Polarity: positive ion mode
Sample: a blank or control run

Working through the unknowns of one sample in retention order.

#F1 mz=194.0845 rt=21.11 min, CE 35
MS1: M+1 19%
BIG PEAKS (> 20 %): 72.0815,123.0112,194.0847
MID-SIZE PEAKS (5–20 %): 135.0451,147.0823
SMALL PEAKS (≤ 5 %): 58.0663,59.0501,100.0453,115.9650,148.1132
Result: Tentative composition C7H16NO3S+. Confidence 0.77.
Fragment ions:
  194.0847: precursor
  123.0112: C3H7O3S+
  72.0815: C4H10N+
  59.0501: C3H7O+
  58.0663: C3H8N+

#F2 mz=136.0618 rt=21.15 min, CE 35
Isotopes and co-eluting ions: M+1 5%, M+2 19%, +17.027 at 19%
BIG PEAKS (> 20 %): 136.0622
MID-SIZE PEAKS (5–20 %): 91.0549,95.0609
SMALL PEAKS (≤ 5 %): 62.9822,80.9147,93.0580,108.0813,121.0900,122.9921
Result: Tentative composition C5H6N5+.

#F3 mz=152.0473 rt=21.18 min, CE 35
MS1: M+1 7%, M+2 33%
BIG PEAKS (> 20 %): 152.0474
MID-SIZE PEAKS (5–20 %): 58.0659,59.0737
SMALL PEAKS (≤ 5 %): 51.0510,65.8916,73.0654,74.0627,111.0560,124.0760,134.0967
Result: Tentatively Caprolactam, OC1=NCCCCC1 (C6H11NO, [M+K]+). Another ion of the same compound would help confirm this. Confidence 0.61.
Fragment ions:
  152.0474: precursor
  73.0654: C4H9O+
  58.0659: C3H8N+

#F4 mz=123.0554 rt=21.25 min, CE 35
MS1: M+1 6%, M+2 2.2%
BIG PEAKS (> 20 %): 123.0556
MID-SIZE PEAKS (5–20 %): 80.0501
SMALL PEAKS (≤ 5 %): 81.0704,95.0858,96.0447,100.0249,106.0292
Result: Tentatively Nicotinamide, NC(=O)c1cccnc1 or a related isomer (C6H6N2O, [M+H]+). Class: Pyridines and derivatives. Confidence 0.68.
Fragment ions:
  123.0556: precursor
  106.0292: C6H4NO+
  96.0447: C5H6NO+
  80.0501: C5H6N+
Possible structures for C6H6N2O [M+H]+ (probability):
  Nicotinamide, NC(=O)c1cccnc1: 0.42
  none of these: 0.58

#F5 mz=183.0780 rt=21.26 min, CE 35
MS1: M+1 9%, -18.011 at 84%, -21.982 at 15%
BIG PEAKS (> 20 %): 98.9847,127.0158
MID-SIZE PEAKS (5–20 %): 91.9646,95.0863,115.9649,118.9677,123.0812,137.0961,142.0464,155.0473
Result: Tentative composition C6H16O4P+. This spectrum alone may not be enough to confirm it. Confidence 0.79.
Fragment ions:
  155.0473: C4H12O4P+
  127.0158: C2H8O4P+
  98.9847: H4O4P+
Possible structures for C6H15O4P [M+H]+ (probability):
  Triethyl phosphate, CCOP(=O)(OCC)OCC: 0.54
  none of these: 0.46

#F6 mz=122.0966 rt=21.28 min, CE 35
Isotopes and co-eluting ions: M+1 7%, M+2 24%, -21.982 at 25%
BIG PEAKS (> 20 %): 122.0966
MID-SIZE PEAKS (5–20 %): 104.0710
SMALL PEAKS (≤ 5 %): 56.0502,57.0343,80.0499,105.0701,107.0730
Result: Composition C8H12N+; not identified further.

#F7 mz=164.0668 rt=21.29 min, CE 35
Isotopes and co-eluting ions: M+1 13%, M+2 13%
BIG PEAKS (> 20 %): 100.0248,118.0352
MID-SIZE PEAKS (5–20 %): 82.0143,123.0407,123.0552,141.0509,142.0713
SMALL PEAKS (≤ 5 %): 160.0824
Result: Probably not a sample metabolite as such: magnesium adduct ion, MgC6H10N3O+. Confidence 0.56.

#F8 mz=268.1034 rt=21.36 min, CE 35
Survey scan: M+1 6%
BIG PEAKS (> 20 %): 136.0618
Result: Tentative formulas, best first: C9H18NO8+ 0.73. Precursor loses C5H8O4 to 136.0618.

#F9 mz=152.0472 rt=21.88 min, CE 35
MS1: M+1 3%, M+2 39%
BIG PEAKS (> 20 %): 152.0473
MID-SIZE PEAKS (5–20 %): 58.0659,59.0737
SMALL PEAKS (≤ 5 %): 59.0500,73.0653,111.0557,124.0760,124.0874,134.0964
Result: Tentatively Caprolactam, OC1=NCCCCC1 (C6H11NO, [M+K]+). Another ion of the same compound would help confirm this. Confidence 0.51.
Fragment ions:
  152.0473: precursor
  73.0653: C4H9O+
  59.0500: C3H7O+
  58.0659: C3H8N+

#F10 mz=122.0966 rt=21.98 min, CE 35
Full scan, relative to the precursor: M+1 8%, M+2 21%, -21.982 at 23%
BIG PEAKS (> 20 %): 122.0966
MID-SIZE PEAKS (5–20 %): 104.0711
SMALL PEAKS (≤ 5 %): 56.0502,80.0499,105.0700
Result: Composition C8H12N+; not identified further.

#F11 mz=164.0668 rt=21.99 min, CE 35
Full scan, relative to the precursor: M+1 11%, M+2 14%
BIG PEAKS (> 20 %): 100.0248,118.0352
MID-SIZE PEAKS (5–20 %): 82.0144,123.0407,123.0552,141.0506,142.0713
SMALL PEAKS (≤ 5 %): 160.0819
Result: Probably not a sample metabolite as such: magnesium adduct ion, MgC6H10N3O+. Confidence 0.56.

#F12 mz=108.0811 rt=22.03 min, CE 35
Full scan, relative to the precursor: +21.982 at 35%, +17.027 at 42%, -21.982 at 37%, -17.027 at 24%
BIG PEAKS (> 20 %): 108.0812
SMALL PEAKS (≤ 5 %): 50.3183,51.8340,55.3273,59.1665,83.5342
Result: Tentative composition C7H10N+. Another ion of the same compound would help confirm this.

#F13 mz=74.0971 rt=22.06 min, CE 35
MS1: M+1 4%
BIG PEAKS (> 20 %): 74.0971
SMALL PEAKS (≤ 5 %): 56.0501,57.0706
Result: Tentative composition C4H12N+. Class: Organonitrogen compounds. Confidence 0.86.
Fragment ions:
  74.0971: precursor
  57.0706: C4H9+

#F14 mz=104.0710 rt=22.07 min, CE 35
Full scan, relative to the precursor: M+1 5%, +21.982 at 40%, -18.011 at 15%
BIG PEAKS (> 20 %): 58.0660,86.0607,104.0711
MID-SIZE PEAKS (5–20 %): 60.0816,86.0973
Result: Ion C4H10NO2+, likely [M+H]+ of C4H9NO2; structure open. Confidence 0.84.
Fragment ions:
  104.0711: precursor
  86.0607: C4H8NO+
  60.0816: C3H10N+
  58.0660: C3H8N+

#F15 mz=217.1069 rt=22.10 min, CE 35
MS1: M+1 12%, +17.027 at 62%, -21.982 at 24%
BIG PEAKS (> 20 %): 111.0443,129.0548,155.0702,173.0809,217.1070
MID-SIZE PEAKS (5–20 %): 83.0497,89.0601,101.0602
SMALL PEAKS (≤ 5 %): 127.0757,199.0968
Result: Tentatively Lactone G (AA-DEG), O=C1CCCCC(=O)OCCOCCO1 (C10H16O5, [M+H]+). Confidence 0.62.
Fragment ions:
  217.1070: precursor
  199.0968: C10H15O4+
  173.0809: C8H13O4+
  155.0702: C8H11O3+
  129.0548: C6H9O3+
  127.0757: C7H11O2+
  111.0443: C6H7O2+
  101.0602: C5H9O2+
  89.0601: C4H9O2+
  83.0497: C5H7O+
Possible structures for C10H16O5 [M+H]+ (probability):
  Lactone G (AA-DEG), O=C1CCCCC(=O)OCCOCCO1: 0.62
  none of these: 0.38

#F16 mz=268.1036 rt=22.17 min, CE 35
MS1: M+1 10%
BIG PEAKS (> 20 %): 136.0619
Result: Composition C10H14N5O4+; not identified further. A better scan would help confirm this. Confidence 0.90.
Possible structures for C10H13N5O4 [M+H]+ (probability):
  Adenosine, Nc1ncnc2c1ncn2C1OC(CO)C(O)C1O: 0.22
  none of these: 0.78

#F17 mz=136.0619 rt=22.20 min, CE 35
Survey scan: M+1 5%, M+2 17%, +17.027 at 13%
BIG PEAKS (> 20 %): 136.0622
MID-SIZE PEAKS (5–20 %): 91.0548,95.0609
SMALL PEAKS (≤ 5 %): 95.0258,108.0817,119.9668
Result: Small ions: 95.0609 C5H7N2+, 91.0548 C7H7+. Possible markers: 91.0548 (benzyl or tropylium).

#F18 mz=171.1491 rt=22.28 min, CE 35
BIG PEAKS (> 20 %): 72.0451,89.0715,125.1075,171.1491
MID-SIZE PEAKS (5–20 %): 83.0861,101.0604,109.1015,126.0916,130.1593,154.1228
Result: Ion C9H19N2O+, likely [M+H]+ of C9H18N2O; structure open. Confidence 0.86. The spectrum may be mixed.
Fragment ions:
  171.1491: precursor
  154.1228: C9H16NO+
  126.0916: C7H12NO+
  125.1075: C7H13N2+
  109.1015: C8H13+
  89.0715: C3H9N2O+
  83.0861: C6H11+
  72.0451: C3H6NO+

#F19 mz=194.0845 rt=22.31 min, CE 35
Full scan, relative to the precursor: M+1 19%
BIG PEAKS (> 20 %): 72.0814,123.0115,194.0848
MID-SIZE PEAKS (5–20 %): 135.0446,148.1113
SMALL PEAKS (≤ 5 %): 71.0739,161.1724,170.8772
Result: Ion C7H16NO3S+, likely [M+H-H2O]+ of C7H17NO4S; structure open. A better scan would help confirm this. Confidence 0.71.
Fragment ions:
  194.0848: precursor
  123.0115: C3H7O3S+
  72.0814: C4H10N+
Possible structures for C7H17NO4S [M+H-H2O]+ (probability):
  3-[2-hydroxypropyl(methyl)amino]propane-1-sulfonic acid, CC(O)CN(C)CCCS(=O)(=O)O: 0.32
  none of these: 0.68

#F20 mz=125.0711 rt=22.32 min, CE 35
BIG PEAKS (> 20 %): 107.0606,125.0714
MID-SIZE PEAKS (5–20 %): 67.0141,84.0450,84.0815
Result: Ion C6H9N2O+, likely [M+H]+ of C6H8N2O; structure open. Confidence 0.89. The spectrum may be mixed.
Fragment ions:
  125.0714: precursor
  107.0606: C6H7N2+
  84.0450: C4H6NO+

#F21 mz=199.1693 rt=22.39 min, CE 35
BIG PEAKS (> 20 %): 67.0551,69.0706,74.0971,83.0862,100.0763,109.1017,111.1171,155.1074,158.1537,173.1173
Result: Ion C12H23O2+, likely [M+H]+ of C12H22O2; structure open. The spectrum may be mixed.

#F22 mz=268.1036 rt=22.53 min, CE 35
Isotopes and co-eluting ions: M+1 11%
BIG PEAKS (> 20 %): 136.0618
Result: Tentative composition C10H14N5O4+. A better scan would help confirm this. Confidence 0.87.
Possible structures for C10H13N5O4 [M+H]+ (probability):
  Adenosine, Nc1ncnc2c1ncn2C1OC(CO)C(O)C1O: 0.12
  2-(hydroxymethyl)-5-(2-imino-1H-purin-9-yl)oxolane-3,4-diol, N=c1nc2c(c[nH]1)ncn2C1OC(CO)C(O)C1O: 0.03
  none of these: 0.85

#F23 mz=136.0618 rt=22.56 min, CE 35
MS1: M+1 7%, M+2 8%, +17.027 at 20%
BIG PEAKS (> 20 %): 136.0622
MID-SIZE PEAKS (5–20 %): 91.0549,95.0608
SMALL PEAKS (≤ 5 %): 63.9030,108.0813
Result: Tentative composition C5H6N5+.

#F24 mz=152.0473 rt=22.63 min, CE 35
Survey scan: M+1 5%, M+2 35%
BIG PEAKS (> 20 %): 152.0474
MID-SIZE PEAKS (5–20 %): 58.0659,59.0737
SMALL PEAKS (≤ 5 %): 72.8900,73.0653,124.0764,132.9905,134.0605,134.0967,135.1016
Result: Tentatively Caprolactam, OC1=NCCCCC1 (C6H11NO, [M+K]+). Another ion of the same compound would help confirm this. Confidence 0.60.
Fragment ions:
  152.0474: precursor
  73.0653: C4H9O+
  58.0659: C3H8N+

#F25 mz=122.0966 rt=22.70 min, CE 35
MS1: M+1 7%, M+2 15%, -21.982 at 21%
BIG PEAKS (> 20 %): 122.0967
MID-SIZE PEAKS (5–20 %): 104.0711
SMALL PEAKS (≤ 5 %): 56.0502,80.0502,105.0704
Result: Ion C8H12N+, likely [M+H]+ of C8H11N; structure open.

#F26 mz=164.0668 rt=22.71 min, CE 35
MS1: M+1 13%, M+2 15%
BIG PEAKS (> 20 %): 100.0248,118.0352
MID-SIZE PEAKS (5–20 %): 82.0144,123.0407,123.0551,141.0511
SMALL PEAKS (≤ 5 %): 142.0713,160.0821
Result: Probably not a sample metabolite as such: magnesium adduct ion, MgC6H10N3O+. Confidence 0.56.

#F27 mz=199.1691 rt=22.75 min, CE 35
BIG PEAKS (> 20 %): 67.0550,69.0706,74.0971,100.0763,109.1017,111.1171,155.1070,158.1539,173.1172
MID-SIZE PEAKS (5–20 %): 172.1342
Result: Tentative composition C12H23O2+. This spectrum alone may not be enough to confirm it. Much of the strong signal is not assigned to this ion. The spectrum may be mixed.

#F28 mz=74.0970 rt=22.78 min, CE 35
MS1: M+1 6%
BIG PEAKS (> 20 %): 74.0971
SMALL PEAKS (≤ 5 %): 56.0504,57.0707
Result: Tentative composition C4H12N+. Class: Organonitrogen compounds. Confidence 0.86.
Fragment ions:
  74.0971: precursor
  57.0707: C4H9+

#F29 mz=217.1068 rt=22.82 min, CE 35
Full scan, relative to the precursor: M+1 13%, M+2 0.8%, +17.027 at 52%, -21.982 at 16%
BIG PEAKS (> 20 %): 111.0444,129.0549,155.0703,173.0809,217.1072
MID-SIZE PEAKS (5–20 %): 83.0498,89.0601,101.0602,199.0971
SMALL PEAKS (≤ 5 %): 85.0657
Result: Tentatively Lactone G (AA-DEG), O=C1CCCCC(=O)OCCOCCO1 (C10H16O5, [M+H]+). Confidence 0.62.
Fragment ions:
  217.1072: precursor
  199.0971: C10H15O4+
  173.0809: C8H13O4+
  155.0703: C8H11O3+
  129.0549: C6H9O3+
  111.0444: C6H7O2+
  101.0602: C5H9O2+
  89.0601: C4H9O2+
  85.0657: C5H9O+
  83.0498: C5H7O+
Possible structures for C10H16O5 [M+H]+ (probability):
  Lactone G (AA-DEG), O=C1CCCCC(=O)OCCOCCO1: 0.62
  none of these: 0.38

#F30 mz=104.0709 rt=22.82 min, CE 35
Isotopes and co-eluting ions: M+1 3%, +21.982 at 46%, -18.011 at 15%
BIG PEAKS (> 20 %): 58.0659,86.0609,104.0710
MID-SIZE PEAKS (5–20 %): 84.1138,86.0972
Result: Ion C4H10NO2+, likely [M+H]+ of C4H9NO2; structure open. Class: Carboxylic acids and derivatives. Confidence 0.83.
Fragment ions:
  104.0710: precursor
  86.0609: C4H8NO+
  58.0659: C3H8N+
Possible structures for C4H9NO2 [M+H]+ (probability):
  3-amino-1-hydroxybutan-2-one, CC(N)C(=O)CO: 0.09
  1-hydroxy-1-(methylamino)propan-2-one, CNC(O)C(C)=O: 0.03
  none of these: 0.88

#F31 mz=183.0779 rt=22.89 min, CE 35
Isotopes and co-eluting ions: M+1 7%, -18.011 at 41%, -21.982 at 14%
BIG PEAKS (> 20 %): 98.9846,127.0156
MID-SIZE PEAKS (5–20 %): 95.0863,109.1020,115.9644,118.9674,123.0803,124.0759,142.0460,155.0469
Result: Tentative composition C6H16O4P+. This spectrum alone may not be enough to confirm it. Confidence 0.80.
Fragment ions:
  155.0469: C4H12O4P+
  127.0156: C2H8O4P+
  98.9846: H4O4P+
Possible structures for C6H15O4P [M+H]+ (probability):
  Triethyl phosphate, CCOP(=O)(OCC)OCC: 0.54
  none of these: 0.46

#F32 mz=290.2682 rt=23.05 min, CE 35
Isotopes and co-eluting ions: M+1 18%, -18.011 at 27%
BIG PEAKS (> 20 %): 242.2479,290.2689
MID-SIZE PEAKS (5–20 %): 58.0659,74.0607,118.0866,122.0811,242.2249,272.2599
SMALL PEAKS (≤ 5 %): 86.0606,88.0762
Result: Ion C16H36NO3+, likely [M+H]+ of C16H35NO3; structure open. Class: Organonitrogen compounds. Confidence 0.88.
Fragment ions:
  290.2689: precursor
  272.2599: C16H34NO2+
  242.2479: C15H32NO+
  122.0811: C4H12NO3+
  118.0866: C5H12NO2+
  88.0762: C4H10NO+
  86.0606: C4H8NO+
  74.0607: C3H8NO+
  58.0659: C3H8N+
Possible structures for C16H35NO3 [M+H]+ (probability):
  N,N-bis(2-hydroxyethyl)dodecan-1-amine oxide, CCCCCCCCCCCC[N+]([O-])(CCO)CCO: 0.49
  none of these: 0.51

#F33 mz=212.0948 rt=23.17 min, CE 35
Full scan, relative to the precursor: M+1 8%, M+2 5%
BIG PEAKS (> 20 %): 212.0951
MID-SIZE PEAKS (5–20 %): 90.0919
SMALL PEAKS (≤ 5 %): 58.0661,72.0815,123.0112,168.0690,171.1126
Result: Composition C7H18NO4S+; not identified further. Class: Organic sulfonic acids and derivatives. Confidence 1.00.
Fragment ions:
  212.0951: precursor
  168.0690: C5H14NO3S+
  123.0112: C3H7O3S+
  90.0919: C4H12NO+
  72.0815: C4H10N+
  58.0661: C3H8N+
Possible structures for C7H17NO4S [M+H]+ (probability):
  C[N+](C)(CCO)CCCS(=O)(=O)[O-]: 0.30
  none of these: 0.70

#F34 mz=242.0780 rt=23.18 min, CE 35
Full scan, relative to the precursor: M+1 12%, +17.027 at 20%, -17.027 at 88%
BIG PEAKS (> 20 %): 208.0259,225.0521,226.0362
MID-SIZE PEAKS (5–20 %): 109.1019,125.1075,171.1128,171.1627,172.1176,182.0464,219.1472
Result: Precursor loses NH3 to 225.0521.
